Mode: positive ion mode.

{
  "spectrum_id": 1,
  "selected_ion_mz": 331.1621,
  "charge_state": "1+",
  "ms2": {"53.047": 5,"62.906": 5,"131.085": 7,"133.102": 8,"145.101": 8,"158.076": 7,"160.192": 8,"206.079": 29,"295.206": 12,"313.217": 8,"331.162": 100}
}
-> Ion formula probably C16H24N2NaO4+. Retention 197 s.

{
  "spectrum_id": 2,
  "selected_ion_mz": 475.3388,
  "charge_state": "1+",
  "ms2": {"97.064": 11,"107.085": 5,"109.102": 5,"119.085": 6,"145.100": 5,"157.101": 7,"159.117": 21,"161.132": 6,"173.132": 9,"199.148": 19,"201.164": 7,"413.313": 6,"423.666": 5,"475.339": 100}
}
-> Low-mass fragments fit 173.132 C13H17+, 161.132 C12H17+, 159.117 C12H15+, 157.101 C12H13+, 145.100 C11H13+, 119.085 C9H11+, 107.085 C8H11+, 97.064 C6H9O+. No confident formula. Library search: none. Retention 278 s.

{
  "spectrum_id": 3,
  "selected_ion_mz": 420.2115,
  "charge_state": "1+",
  "ms2": {"74.885": 5,"86.096": [34, "C5H12N+"],"104.107": [100, "C5H14NO+"],"120.080": [5, "C8H10N+"],"146.981": [6, "C2H5NaO4P+"],"361.138": [97, "C14H27NaO7P+ (C3H9N lost)"],"362.142": 8}
}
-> A weak lead: LPC 9:0, C17H36NO7P, [M+Na]+. Retention 177 s.

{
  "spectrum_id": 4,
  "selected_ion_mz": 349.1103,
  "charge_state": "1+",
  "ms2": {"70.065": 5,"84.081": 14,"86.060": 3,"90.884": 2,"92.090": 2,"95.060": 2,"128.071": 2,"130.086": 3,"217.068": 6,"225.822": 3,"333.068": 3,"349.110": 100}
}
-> Neutral losses: C5H8O4 to 217.068. Low-mass fragments fit 130.086 C6H12NO2+, 95.060 C5H7N2+, 86.060 C4H8NO+, 84.081 C5H10N+, 70.065 C4H8N+. Often a marker: 84.081 (lysine or pipecolate immonium), 70.065 (proline immonium); isomers are possible. No confident formula. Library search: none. Retention 19 s.

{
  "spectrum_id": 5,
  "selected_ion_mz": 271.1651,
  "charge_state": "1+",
  "ms2": {"58.065": [10, "C3H8N+"],"86.026": 1,"94.065": [3, "C6H8N+ (C7H15NO4 lost)"],"98.096": [2, "C6H12N+ (C7H11NO4 lost)"],"99.106": 1,"101.123": 1,"108.081": [3, "C7H10N+ (C6H13NO4 lost)"],"126.091": [2, "C7H12NO+ (C6H11NO3 lost)"],"136.075": [3, "C8H10NO+ (C5H13NO3 lost)"],"144.101": [3, "C7H14NO2+ (C6H9NO2 lost)"],"154.086": [3, "C8H12NO2+ (C5H11NO2 lost)"],"225.159": [10, "C12H21N2O2+ (CH2O2 lost)"],"271.165": [100, "precursor"]}
}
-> Ion formula probably C13H23N2O4+. Retention 134 s.

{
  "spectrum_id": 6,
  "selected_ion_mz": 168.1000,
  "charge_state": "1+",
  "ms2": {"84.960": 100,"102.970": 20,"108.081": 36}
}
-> Likely formula C9H13NO2 ([M+H]+, ion C9H14NO2+). Some main peaks are unassigned, so the spectrum may be mixed. Retention 221 s.

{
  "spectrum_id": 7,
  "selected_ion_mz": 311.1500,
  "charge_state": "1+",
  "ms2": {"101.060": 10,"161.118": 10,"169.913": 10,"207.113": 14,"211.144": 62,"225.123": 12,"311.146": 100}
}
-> Low-mass fragments fit 101.060 C5H9O2+. Tentative formulas, best first: C17H19N4O2+, score 0.11. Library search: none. Retention 146 s.

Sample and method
Organism or sample type: Rattus norvegicus
Instrument: Q Exactive
Method: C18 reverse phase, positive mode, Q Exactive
Setting: site MI
Material: cecum
Extract: 50% MeOH
Project: CMI - SEED - Cecum Metabolomics
Repository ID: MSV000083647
